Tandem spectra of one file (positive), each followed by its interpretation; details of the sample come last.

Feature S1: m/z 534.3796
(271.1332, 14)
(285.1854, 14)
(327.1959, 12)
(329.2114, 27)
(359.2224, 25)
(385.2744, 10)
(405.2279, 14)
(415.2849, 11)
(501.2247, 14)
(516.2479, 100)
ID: Likely formula C31H48O6 ([M+NH4]+, ion C31H52NO6+). Retention time: 11.4 min.

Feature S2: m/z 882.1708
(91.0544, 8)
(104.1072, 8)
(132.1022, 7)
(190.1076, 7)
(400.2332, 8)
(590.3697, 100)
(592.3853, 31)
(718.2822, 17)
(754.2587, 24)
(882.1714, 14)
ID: Low-mass fragments fit 132.1022 C6H14NO2+, 104.1072 C5H14NO+, 91.0544 C7H7+. No formula scored well. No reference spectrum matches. Retention time: 10.2 min.

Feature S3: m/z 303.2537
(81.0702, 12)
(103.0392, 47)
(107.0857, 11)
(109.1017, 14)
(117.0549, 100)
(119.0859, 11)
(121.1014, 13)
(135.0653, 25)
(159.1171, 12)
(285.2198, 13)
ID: Ion formula probably C17H35O4+. Another ion of the same compound would help confirm this. Retention time: 11.3 min.
Annotated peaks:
  159.1171 C12H15+
  135.0653 C5H11O4+
  121.1014 C9H13+
  119.0859 C9H11+
  117.0549 C5H9O3+
  109.1017 C8H13+
  107.0857 C8H11+
  103.0392 C4H7O3+
  81.0702 C6H9+

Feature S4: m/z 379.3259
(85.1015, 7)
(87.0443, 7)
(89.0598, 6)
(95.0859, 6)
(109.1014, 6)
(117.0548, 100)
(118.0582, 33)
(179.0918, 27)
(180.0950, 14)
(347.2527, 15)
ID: Low-mass fragments fit 117.0548 C5H9O3+, 109.1014 C8H13+, 95.0859 C7H11+, 89.0598 C4H9O2+, 87.0443 C4H7O2+, 85.1015 C6H13+. No formula scored well. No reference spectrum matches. Retention time: 11.3 min.

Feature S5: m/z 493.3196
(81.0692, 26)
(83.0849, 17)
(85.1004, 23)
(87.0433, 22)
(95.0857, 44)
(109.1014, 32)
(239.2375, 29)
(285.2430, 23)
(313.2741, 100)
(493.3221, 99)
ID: Low-mass fragments fit 109.1014 C8H13+, 95.0857 C7H11+. No formula scored well. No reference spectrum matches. Retention time: 10.5 min.

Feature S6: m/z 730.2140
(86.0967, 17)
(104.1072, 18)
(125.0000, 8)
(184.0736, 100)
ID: Low-mass fragments fit 104.1072 C5H14NO+, 86.0967 C5H12N+. Often a marker: 104.1072 (choline); isomers are possible. No formula scored well. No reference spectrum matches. Retention time: 10.2 min.

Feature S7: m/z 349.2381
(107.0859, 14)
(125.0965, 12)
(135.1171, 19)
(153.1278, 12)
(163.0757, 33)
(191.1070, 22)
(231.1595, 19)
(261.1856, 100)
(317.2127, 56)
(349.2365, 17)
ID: Likely formula C21H32O4 ([M+H]+, ion C21H33O4+). Retention time: 11.2 min.
Annotated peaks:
  349.2365 C21H33O4+ (precursor)
  261.1856 C17H25O2+ (C4H8O2 lost)
  231.1595 C12H23O4+
  191.1070 C12H15O2+
  163.0757 C10H11O2+
  153.1278 C10H17O+
  135.1171 C10H15+
  125.0965 C8H13O+
  107.0859 C8H11+

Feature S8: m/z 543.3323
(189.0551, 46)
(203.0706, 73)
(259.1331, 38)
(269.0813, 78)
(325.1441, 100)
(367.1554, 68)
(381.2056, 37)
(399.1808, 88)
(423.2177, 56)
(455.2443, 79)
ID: Ion formula probably C32H47O7+. Retention time: 11.3 min.
Annotated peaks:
  455.2443 C27H35O6+ (C5H12O lost)
  399.1808 C23H27O6+
  381.2056 C24H29O4+
  325.1441 C20H21O4+
  269.0813 C16H13O4+
  259.1331 C16H19O3+
  203.0706 C12H11O3+
  189.0551 C11H9O3+

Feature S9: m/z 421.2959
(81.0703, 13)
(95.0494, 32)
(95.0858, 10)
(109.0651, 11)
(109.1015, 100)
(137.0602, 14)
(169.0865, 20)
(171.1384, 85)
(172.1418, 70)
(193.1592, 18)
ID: Composition C25H41O5+; not identified further. This scan alone may not settle the call. Retention time: 11.1 min.
Annotated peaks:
  193.1592 C13H21O+
  171.1384 C10H19O2+
  169.0865 C9H13O3+
  137.0602 C8H9O2+
  109.1015 C8H13+
  109.0651 C7H9O+
  95.0858 C7H11+
  95.0494 C6H7O+
  81.0703 C6H9+

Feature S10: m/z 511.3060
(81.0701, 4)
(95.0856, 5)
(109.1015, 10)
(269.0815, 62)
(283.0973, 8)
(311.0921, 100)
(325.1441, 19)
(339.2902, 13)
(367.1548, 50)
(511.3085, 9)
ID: Ion formula probably C31H43O6+. Retention time: 10.8 min.
Annotated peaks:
  511.3085 C31H43O6+ (precursor)
  367.1548 C22H23O5+
  325.1441 C20H21O4+
  311.0921 C18H15O5+
  283.0973 C17H15O4+
  269.0815 C16H13O4+
  109.1015 C8H13+
  95.0856 C7H11+
  81.0701 C6H9+

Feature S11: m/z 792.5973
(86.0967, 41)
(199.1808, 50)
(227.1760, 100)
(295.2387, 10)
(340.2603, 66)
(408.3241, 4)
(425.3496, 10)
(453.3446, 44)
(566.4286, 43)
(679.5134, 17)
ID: Ion formula probably C42H78N7O7+. Retention time: 11.2 min.
Possible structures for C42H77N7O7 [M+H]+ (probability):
  14% CC(C)CC1NC(=O)C(CC(C)C)NC(=O)C(CC(C)C)NC(=O)C(CC(C)C)NC(=O)C(CC(C)C)NC(=O)C(CC(C)C)NC(=O)C(CC(C)C)NC1=O (in silico)
  86% other
Annotated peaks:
  679.5134 C36H67N6O6+
  566.4286 C30H56N5O5+
  453.3446 C24H45N4O4+
  425.3496 C23H45N4O3+
  340.2603 C18H34N3O3+
  295.2387 C17H31N2O2+
  227.1760 C12H23N2O2+
  199.1808 C11H23N2O+
  86.0967 C5H12N+

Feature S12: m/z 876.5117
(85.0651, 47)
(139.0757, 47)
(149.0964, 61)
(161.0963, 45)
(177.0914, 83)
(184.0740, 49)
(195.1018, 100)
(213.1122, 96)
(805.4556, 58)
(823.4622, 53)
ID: Low-mass fragments fit 149.0964 C10H13O+, 139.0757 C8H11O2+, 85.0651 C5H9O+. No formula scored well. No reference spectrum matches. Retention time: 10.9 min.

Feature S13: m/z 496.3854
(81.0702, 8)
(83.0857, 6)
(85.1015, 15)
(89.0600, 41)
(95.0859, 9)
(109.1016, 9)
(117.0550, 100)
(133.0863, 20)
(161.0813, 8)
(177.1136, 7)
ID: [M+NH4]+ of C25H50O8; a weak lead is CCCCCCCCCCCCOCCOCCOCCOCCOCCOCC(=O)OC or something close to it. Retention time: 11.1 min.
Possible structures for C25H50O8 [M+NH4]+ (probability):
  27% CCCCCCCCCCCCOCCOCCOCCOCCOCCOCC(=O)OC
  73% other
Annotated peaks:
  161.0813 C7H13O4+
  117.0550 C5H9O3+
  109.1016 C8H13+
  95.0859 C7H11+
  89.0600 C4H9O2+
  85.1015 C6H13+
  83.0857 C6H11+
  81.0702 C6H9+

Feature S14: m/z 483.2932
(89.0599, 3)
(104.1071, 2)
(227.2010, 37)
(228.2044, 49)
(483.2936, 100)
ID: Composition C24H44NaO8+; not identified further. Another ion of the same compound would help confirm this. Retention time: 10.6 min.

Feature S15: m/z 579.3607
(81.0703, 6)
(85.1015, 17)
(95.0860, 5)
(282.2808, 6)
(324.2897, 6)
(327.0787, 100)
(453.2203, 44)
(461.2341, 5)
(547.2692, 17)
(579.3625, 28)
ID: Ion formula probably C36H52O4P+. Class: Organic phosphoric acids and derivatives. Retention time: 12.2 min.
Annotated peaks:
  579.3625 C36H52O4P+ (precursor)
  453.2203 C27H34O4P+
  327.0787 C18H16O4P+
  95.0860 C7H11+
  85.1015 C6H13+
  81.0703 C6H9+

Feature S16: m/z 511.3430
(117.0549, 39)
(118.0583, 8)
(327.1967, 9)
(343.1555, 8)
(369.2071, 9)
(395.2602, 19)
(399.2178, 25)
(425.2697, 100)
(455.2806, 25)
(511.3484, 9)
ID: Likely formula C32H46O5 ([M+H]+, ion C32H47O5+). Retention time: 11.1 min.
Annotated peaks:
  511.3484 C32H47O5+ (precursor)
  455.2806 C28H39O5+ (C4H8 lost)
  425.2697 C27H37O4+ (C5H10O lost)
  399.2178 C24H31O5+
  369.2071 C23H29O4+
  343.1555 C20H23O5+
  327.1967 C21H27O3+
  117.0549 C5H9O3+

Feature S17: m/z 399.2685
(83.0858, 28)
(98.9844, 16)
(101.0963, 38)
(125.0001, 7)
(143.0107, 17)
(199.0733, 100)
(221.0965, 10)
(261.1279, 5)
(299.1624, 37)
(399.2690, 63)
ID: Low-mass fragments fit 101.0963 C6H13O+, 83.0858 C6H11+. No formula scored well. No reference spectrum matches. Retention time: 12.0 min.

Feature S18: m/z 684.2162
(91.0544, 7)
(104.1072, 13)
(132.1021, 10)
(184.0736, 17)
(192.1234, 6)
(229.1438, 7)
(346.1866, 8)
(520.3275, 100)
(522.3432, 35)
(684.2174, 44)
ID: Low-mass fragments fit 132.1021 C6H14NO2+, 104.1072 C5H14NO+, 91.0544 C7H7+. No formula scored well. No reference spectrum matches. Retention time: 10.2 min.

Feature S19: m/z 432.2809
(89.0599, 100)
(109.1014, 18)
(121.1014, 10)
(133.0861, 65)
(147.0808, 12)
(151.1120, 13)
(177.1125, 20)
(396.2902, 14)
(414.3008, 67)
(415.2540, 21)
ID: [M+NH4]+ of C18H38O10, probably Nonaethylene glycol, OCCOCCOCCOCCOCCOCCOCCOCCOCCO. This scan alone may not settle the call. Retention time: 11.4 min.
Possible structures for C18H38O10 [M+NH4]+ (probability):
  81% Nonaethylene glycol, OCCOCCOCCOCCOCCOCCOCCOCCOCCO
  19% other
Annotated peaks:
  415.2540 C18H39O10+ (NH3 lost)
  177.1125 C8H17O4+ (*CCOCCOCCOCCO)
  151.1120 C10H15O+
  147.0808 C10H11O+
  121.1014 C9H13+
  109.1014 C8H13+
  89.0599 C4H9O2+ (*CCOCCO)

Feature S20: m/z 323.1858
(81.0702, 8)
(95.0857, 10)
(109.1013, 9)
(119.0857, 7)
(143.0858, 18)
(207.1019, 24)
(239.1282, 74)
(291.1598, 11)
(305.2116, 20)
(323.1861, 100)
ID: Likely formula C18H26O5 ([M+H]+, ion C18H27O5+). Retention time: 10.5 min.
Annotated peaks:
  323.1861 C18H27O5+ (precursor)
  291.1598 C17H23O4+ (CH4O lost)
  239.1282 C13H19O4+ (C5H8O lost)
  207.1019 C12H15O3+
  143.0858 C11H11+
  119.0857 C9H11+
  109.1013 C8H13+
  95.0857 C7H11+
  81.0702 C6H9+

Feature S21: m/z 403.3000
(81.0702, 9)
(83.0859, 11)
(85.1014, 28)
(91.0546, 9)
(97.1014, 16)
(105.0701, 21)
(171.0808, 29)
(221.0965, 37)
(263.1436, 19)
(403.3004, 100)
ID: Ion formula probably C29H39O+. Retention time: 12.4 min.
Annotated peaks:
  403.3004 C29H39O+ (precursor)
  263.1436 C19H19O+
  221.0965 C16H13O+
  171.0808 C12H11O+
  105.0701 C8H9+
  97.1014 C7H13+
  91.0546 C7H7+
  85.1014 C6H13+
  83.0859 C6H11+
  81.0702 C6H9+

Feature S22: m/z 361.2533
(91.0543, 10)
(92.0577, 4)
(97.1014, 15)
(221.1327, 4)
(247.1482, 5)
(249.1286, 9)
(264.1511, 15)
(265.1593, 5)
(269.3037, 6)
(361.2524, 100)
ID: Low-mass fragments fit 97.1014 C7H13+, 91.0543 C7H7+. Often a marker: 91.0543 (benzyl or tropylium); isomers are possible. Formula candidates: C26H33O+ 0.32. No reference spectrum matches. Retention time: 11.9 min.

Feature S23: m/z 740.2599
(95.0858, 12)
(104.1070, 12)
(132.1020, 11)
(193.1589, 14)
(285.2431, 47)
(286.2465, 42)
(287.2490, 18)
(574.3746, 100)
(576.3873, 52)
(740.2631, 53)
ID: Low-mass fragments fit 132.1020 C6H14NO2+, 104.1070 C5H14NO+, 95.0858 C7H11+. No formula scored well. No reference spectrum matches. Retention time: 12.1 min.

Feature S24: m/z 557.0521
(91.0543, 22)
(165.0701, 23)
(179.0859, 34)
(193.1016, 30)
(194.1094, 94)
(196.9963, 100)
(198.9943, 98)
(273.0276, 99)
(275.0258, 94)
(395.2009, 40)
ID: Low-mass fragments fit 91.0543 C7H7+. Often a marker: 91.0543 (benzyl or tropylium); isomers are possible. No formula scored well. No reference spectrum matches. Retention time: 11.3 min.

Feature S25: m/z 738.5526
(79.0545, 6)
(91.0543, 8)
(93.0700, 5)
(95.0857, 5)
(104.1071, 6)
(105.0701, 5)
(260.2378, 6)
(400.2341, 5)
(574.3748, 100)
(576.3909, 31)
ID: Composition C42H76NO9+; not identified further. This scan alone may not settle the call. Much of the strong signal is not assigned to this ion. Retention time: 12.8 min.

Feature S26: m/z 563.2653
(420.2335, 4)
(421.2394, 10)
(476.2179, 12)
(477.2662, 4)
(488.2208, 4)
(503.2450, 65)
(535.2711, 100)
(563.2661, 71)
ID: Ion formula probably C34H35N4O4+. Class: Tetrapyrroles and derivatives. Retention time: 12.1 min.
Possible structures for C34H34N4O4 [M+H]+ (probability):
  20% C=CC1=C(C)c2cc3[nH]c(cc4nc(cc5[nH]c(cc1n2)c(C)c5CCC(=O)O)C(CCOC=O)=C4C)c(C)c3C=C
  80% other
Annotated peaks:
  563.2661 C34H35N4O4+ (precursor)
  535.2711 C33H35N4O3+ (CO lost)
  503.2450 C32H31N4O2+ (C2H4O2 lost)
  421.2394 C28H29N4+

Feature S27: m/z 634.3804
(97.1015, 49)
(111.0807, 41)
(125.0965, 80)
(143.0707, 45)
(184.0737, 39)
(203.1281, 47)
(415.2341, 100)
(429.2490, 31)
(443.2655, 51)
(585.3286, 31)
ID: Formula candidates: C31H56NO12+ 0.75. Under C31H56NO12+: main product ions: 585.3286 C30H49O11+, 443.2655 C23H39O8+, 429.2490 C22H37O8+, 415.2341 C21H35O8+, 203.1281 C10H19O4+, 143.0707 C7H11O3+, 125.0965 C8H13O+, 111.0807 C7H11O+, 97.1015 C7H13+. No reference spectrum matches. Retention time: 10.7 min.

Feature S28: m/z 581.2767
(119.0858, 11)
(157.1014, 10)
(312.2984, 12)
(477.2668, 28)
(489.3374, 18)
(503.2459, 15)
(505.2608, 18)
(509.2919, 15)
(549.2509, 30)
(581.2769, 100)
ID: Likely formula C34H36N4O5 ([M+H]+, ion C34H37N4O5+). This scan alone may not settle the call. Retention time: 11.7 min.
Possible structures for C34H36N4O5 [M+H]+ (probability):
  20% C=CC1=C(C)c2cc3nc(c4c5[nH]c(cc6[nH]c(cc1n2)C(C)C6CC)c(C)c5C(=O)OC4=O)C(CCC(=O)OC)C3C
  80% other
Annotated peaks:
  581.2769 C34H37N4O5+ (precursor)
  549.2509 C33H33N4O4+ (CH4O lost)
  509.2919 C32H37N4O2+ (C2O3 lost)
  505.2608 C32H33N4O2+ (C2H4O3 lost)
  503.2459 C32H31N4O2+ (C2H6O3 lost)
  157.1014 C12H13+
  119.0858 C9H11+

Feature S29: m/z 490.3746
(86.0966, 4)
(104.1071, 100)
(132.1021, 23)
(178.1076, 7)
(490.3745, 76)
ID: Likely LDGCC 16:0, CCCCCCCCCCCCCCCC(=O)OCC(O)COC(OCC[N+](C)(C)C)C(=O)[O-] or a close isomer (C26H51NO7, [M+H]+). Retention time: 10.5 min.
Possible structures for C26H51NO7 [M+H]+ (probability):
  84% LDGCC 16:0, CCCCCCCCCCCCCCCC(=O)OCC(O)COC(OCC[N+](C)(C)C)C(=O)[O-]
  16% other
Annotated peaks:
  490.3745 C26H52NO7+ (precursor)
  178.1076 C7H16NO4+
  132.1021 C6H14NO2+
  104.1071 C5H14NO+

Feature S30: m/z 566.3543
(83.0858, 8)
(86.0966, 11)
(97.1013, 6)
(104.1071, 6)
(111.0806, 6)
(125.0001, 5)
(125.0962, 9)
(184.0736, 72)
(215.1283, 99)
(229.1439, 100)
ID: Low-mass fragments fit 125.0962 C8H13O+, 111.0806 C7H11O+, 104.1071 C5H14NO+, 97.1013 C7H13+, 86.0966 C5H12N+, 83.0858 C6H11+. No formula scored well. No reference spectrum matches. Retention time: 10.2 min.

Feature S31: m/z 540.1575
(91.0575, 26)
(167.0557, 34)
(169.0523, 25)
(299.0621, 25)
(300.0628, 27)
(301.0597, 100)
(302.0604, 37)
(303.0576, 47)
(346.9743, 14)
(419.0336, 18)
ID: No formula scored well. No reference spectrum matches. Retention time: 12.1 min.

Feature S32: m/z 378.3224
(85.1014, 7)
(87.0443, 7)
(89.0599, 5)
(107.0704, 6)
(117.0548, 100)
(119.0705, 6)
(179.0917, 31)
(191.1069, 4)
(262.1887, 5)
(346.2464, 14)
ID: [M+NH4]+ of C20H40O5; a weak lead is methyl 2-[2-(2-tridecoxyethoxy)ethoxy]acetate, CCCCCCCCCCCCCOCCOCCOCC(=O)OC or something close to it. Retention time: 11.3 min.
Possible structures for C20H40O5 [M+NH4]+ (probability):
  51% methyl 2-[2-(2-tridecoxyethoxy)ethoxy]acetate, CCCCCCCCCCCCCOCCOCCOCC(=O)OC
  49% other
Annotated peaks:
  179.0917 C7H15O5+
  119.0705 C5H11O3+
  117.0548 C5H9O3+
  107.0704 C4H11O3+
  87.0443 C4H7O2+
  85.1014 C6H13+

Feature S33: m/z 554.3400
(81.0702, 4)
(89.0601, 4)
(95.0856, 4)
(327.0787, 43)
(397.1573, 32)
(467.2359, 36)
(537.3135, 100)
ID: Ion formula probably C33H49NO4P+. Retention time: 12.4 min.
Possible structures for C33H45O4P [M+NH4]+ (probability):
  46% tris[4-(2-methylbutan-2-yl)phenyl] phosphate, CCC(C)(C)c1ccc(OP(=O)(Oc2ccc(C(C)(C)CC)cc2)Oc2ccc(C(C)(C)CC)cc2)cc1
  5% tris(4-pentylphenyl) phosphate, CCCCCc1ccc(OP(=O)(Oc2ccc(CCCCC)cc2)Oc2ccc(CCCCC)cc2)cc1
  49% other
Annotated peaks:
  537.3135 C33H46O4P+ (NH3 lost)
  467.2359 C28H36O4P+ (C5H13N lost)
  397.1573 C23H26O4P+
  327.0787 C18H16O4P+
  95.0856 C7H11+

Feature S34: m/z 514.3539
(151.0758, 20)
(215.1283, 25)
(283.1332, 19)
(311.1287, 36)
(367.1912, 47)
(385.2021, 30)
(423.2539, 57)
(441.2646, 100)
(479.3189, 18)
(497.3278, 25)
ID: Ion formula probably C31H48NO5+. Retention time: 11.2 min.
Annotated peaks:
  497.3278 C31H45O5+ (NH3 lost)
  441.2646 C27H37O5+ (C4H11N lost)
  385.2021 C23H29O5+
  283.1332 C18H19O3+
  215.1283 C11H19O4+
  151.0758 C9H11O2+

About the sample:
Source given for the study: environmental samples
Acquired on: Q Exactive
Preparation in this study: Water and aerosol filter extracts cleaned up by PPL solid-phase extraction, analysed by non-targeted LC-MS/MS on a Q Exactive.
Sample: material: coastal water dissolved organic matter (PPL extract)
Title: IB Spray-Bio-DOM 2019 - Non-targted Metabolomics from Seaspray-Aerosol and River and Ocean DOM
